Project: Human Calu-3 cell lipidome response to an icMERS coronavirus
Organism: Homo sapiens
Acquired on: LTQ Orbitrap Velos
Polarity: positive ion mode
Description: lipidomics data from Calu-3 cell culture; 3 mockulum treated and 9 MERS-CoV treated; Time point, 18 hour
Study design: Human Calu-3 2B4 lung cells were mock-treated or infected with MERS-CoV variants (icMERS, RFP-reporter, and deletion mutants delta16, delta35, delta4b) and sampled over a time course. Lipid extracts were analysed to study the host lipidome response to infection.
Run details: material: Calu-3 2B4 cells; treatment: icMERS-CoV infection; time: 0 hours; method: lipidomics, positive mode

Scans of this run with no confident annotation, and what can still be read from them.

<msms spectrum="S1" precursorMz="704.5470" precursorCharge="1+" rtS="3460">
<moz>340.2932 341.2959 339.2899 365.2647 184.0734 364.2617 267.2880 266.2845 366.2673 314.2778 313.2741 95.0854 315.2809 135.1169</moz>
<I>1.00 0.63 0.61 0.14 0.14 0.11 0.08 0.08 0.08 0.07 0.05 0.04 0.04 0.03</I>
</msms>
Ion formula probably C39H77NO7P+. The selected precursor is its M+2 isotope peak.

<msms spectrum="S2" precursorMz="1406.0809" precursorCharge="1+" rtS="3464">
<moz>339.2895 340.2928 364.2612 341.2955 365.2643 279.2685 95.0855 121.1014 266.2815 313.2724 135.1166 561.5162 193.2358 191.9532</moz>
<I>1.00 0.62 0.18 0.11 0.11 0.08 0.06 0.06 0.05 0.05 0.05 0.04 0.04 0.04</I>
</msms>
Small ions: 121.1014 C9H13+, 95.0855 C7H11+. No confident formula. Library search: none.

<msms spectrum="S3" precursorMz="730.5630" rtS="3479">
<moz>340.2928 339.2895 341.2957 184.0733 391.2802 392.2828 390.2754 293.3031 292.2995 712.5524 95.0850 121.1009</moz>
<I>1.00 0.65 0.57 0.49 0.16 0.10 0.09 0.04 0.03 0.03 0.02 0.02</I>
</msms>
Ion formula probably C41H79NO7P+. The selected precursor is its M+2 isotope peak.

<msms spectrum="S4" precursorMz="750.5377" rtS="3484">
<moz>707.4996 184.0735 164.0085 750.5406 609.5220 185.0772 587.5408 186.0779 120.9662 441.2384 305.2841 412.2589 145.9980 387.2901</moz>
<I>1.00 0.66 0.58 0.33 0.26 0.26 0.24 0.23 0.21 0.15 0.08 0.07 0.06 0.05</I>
<ann>"C39H73NaO7P+" "" "C2H8NNaO4P+" "precursor" "" "" "C39H71O3+" "" "" "" "C21H37O+" "C20H40NNaO4P+" "C2H6NNaO3P+" "C25H39O3+"</ann>
</msms>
Ion formula probably C41H78NNaO7P+. Class: Glycerophospholipids. This scan alone may not settle the call.

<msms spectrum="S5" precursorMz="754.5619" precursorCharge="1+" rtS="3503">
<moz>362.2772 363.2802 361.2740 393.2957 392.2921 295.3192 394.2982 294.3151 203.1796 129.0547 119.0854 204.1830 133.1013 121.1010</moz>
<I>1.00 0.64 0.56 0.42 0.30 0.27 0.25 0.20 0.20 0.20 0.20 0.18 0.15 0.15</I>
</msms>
Small ions: 133.1013 C10H13+, 129.0547 C6H9O3+, 121.1010 C9H13+, 119.0854 C9H11+. No confident formula. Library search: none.

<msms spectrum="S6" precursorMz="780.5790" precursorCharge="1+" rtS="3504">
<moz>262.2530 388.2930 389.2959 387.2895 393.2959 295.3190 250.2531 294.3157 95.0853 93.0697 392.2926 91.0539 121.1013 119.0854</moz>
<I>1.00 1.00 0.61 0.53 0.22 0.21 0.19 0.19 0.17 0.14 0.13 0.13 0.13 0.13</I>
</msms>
Ion formula probably C45H81NO7P+. The selected precursor is its M+2 isotope peak.

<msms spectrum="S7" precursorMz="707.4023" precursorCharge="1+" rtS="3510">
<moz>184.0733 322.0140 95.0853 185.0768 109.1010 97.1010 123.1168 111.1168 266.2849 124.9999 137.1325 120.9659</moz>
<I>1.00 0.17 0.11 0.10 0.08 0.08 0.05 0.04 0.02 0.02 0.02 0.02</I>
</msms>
Small ions: 109.1010 C8H13+, 97.1010 C7H13+, 95.0853 C7H11+. No confident formula. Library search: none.

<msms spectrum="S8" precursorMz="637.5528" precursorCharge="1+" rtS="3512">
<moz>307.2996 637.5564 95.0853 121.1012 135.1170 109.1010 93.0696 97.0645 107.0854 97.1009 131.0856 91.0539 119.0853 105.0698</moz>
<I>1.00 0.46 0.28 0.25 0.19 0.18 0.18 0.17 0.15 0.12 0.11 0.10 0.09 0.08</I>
<ann>"C21H39O+" "precursor" "C7H11+" "C9H13+" "C10H15+" "C8H13+" "C7H9+" "C6H9O+" "C8H11+" "C7H13+" "C10H11+" "C7H7+" "C9H11+" "C8H9+"</ann>
</msms>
Ion formula probably C43H73O3+.

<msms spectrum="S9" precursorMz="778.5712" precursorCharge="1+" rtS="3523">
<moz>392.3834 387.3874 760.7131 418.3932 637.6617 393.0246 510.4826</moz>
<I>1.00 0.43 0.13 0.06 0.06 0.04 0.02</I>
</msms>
The ion is C45H81NO7P+. This scan alone may not settle the call. Some main peaks are unassigned, so the spectrum may be mixed.

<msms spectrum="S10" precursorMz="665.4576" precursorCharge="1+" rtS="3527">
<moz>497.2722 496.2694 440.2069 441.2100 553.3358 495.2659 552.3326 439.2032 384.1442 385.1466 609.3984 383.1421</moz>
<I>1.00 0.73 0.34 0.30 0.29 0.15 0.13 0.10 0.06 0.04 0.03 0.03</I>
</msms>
The ion is C42H64O4P+. The selected precursor is its M+2 isotope peak.

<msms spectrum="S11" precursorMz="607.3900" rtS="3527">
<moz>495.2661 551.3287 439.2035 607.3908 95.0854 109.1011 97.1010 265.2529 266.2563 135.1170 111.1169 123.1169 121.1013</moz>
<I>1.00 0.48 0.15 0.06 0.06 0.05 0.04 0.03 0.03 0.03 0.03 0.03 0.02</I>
<ann>"C30H40O4P+" "C34H48O4P+" "C26H32O4P+" "precursor" "C7H11+" "C8H13+" "" "" "" "" "" "" ""</ann>
</msms>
Ion C38H56O4P+, likely [M+H]+ of C38H55O4P; structure open.
Ranked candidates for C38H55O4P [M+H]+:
  CC(C)(C)c1ccc(OP(=O)(Oc2ccc(C(C)(C)C)cc2C(C)(C)C)Oc2ccc(C(C)(C)C)cc2C(C)(C)C)cc1 (in silico): 15%
  (2-tert-butylphenyl) bis(2,4-ditert-butylphenyl) phosphate, CC(C)(C)c1ccc(OP(=O)(Oc2ccccc2C(C)(C)C)Oc2ccc(C(C)(C)C)cc2C(C)(C)C)c(C(C)(C)C)c1: 6%
  none of these: 79%

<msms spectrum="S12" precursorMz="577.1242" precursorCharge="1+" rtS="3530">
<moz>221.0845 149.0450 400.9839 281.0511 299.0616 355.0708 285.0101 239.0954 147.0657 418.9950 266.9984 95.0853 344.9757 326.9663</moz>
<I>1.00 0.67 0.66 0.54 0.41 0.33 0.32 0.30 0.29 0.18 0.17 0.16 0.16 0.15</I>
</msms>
Small ions: 95.0853 C7H11+. No confident formula. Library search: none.

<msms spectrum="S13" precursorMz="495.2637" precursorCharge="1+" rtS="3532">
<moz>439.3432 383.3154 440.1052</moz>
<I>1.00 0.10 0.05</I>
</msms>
The ion is C30H40O4P+. This scan alone may not settle the call. Some main peaks are unassigned, so the spectrum may be mixed.

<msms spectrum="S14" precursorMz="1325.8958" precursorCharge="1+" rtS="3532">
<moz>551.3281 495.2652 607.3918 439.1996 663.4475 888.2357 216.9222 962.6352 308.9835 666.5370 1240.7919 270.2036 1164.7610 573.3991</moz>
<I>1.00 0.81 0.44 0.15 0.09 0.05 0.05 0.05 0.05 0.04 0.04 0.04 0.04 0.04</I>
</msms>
The ion is C84H127O8P2+. Another ion of the same compound would help confirm this. Some main peaks are unassigned, so the spectrum may be mixed.

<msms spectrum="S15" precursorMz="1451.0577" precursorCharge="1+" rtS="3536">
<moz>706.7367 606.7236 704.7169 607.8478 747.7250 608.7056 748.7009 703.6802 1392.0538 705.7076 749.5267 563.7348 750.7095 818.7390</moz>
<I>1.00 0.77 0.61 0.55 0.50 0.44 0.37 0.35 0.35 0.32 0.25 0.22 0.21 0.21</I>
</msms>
Ion formula probably C79H154NO17P2+. This scan alone may not settle the call. Some main peaks are unassigned, so the spectrum may be mixed.

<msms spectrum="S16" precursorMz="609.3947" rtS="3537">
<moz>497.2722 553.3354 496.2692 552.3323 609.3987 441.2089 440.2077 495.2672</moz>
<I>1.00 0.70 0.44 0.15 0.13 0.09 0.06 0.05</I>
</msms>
Ion formula probably C38H56O4P+. The selected precursor is its M+2 isotope peak.

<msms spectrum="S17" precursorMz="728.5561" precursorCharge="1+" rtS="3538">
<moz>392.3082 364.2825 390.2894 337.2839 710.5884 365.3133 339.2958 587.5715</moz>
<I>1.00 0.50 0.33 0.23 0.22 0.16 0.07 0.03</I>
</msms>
Ion formula probably C41H79NO7P+. This scan alone may not settle the call.

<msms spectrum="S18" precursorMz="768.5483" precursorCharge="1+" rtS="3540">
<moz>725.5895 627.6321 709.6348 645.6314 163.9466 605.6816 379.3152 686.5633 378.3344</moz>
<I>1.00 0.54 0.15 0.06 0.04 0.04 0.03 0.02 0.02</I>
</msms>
The ion is C41H80NNaO8P+. This scan alone may not settle the call. Some main peaks are unassigned, so the spectrum may be mixed.

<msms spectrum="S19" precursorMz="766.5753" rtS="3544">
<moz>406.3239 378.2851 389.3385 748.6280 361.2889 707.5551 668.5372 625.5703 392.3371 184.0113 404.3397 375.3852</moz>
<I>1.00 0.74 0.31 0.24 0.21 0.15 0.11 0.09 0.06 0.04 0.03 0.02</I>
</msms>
Ion formula probably C44H81NO7P+. This scan alone may not settle the call.

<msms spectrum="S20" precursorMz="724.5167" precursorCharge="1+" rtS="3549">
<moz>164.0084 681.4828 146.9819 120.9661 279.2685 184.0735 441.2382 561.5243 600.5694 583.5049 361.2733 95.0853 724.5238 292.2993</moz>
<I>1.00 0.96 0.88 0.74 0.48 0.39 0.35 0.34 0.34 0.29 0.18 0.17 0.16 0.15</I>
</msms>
Small ions: 95.0853 C7H11+. No confident formula. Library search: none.

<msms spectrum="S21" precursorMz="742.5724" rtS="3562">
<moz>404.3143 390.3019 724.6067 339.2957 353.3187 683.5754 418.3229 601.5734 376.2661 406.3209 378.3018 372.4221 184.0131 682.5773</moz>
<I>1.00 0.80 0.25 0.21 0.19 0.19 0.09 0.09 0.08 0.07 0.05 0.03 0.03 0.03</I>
<ann>"C25H42NO3+" "C24H40NO3+" "" "" "C26H41+" "C41H80O5P+" "" "" "" "" "C23H40NO3+" "" "" ""</ann>
</msms>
Ion formula probably C42H81NO7P+. Class: Glycerophospholipids.

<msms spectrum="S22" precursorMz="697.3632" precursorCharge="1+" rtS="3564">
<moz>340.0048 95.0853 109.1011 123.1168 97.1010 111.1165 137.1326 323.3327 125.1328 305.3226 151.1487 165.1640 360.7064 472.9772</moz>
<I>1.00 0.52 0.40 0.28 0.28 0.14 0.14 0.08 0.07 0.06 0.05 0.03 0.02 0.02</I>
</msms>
Small ions: 137.1326 C10H17+, 125.1328 C9H17+, 123.1168 C9H15+, 111.1165 C8H15+, 109.1011 C8H13+, 97.1010 C7H13+, 95.0853 C7H11+. No confident formula. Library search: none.

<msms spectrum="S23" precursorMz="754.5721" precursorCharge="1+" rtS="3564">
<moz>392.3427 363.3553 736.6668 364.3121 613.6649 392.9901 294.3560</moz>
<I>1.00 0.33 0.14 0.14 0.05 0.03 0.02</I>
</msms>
The ion is C43H81NO7P+. Class: Glycerophospholipids. This scan alone may not settle the call.

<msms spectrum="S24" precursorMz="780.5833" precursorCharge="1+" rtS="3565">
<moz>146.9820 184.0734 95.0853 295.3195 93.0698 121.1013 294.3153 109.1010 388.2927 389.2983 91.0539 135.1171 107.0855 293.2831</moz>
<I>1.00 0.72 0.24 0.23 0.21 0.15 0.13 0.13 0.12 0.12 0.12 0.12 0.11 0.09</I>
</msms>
Small ions: 135.1171 C10H15+, 121.1013 C9H13+, 109.1010 C8H13+, 107.0855 C8H11+, 95.0853 C7H11+, 93.0698 C7H9+, 91.0539 C7H7+. No confident formula. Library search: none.

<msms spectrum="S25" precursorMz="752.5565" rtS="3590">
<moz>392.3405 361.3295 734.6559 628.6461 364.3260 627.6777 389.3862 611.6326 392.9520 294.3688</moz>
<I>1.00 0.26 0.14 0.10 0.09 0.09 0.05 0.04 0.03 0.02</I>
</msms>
Ion formula probably C43H79NO7P+. This scan alone may not settle the call.

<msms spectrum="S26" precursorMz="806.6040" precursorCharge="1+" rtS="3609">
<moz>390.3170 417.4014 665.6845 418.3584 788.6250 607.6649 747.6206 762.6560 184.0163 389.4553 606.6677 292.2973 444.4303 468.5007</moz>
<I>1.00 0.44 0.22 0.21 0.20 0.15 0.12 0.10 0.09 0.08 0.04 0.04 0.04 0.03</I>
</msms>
Ion formula probably C47H85NO7P+.

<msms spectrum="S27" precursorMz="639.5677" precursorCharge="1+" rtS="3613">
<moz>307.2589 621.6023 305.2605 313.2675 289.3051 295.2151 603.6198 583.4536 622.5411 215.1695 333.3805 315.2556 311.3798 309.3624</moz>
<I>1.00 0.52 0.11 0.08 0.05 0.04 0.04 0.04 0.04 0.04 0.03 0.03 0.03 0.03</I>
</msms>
Ion formula probably C43H75O3+. This scan alone may not settle the call. Some main peaks are unassigned, so the spectrum may be mixed.

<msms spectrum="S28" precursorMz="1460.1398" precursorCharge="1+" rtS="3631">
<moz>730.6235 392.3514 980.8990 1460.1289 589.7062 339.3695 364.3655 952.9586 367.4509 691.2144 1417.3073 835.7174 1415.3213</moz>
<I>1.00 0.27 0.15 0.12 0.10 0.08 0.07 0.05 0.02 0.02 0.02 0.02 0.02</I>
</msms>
Ion formula probably C82H161N2O14P2+. Another ion of the same compound would help confirm this. Some main peaks are unassigned, so the spectrum may be mixed.

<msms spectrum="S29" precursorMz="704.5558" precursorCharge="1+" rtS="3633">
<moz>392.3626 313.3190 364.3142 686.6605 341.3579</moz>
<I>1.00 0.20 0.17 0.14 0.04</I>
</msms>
The ion is C39H79NO7P+. This scan alone may not settle the call.
